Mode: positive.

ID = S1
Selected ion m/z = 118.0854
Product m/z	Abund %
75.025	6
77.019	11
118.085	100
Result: Best ion formula, uncertain: C5H12NO2+. This scan alone may not settle the call. Elutes at 414 s.

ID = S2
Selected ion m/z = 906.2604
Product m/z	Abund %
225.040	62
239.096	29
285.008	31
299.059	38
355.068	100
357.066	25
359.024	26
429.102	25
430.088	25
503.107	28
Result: Likely siloxane background ion. This scan alone may not settle the call. Elutes at 841 s.

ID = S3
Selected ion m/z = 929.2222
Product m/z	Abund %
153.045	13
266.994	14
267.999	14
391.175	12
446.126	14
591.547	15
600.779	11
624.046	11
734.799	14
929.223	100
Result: Likely siloxane background ion. This scan alone may not settle the call. Elutes at 845 s.

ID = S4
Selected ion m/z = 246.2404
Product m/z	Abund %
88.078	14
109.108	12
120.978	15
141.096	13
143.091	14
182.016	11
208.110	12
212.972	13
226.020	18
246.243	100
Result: Best ion formula, uncertain: C14H32NO2+. This scan alone may not settle the call. Some main peaks are unassigned, so the spectrum may be mixed. Elutes at 253 s.

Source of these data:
Sample origin: Citrus medica
Mass spectrometer: maXis 4G
Sample metadata: material: leaf; strain: Citron; extract: ethanol
Title: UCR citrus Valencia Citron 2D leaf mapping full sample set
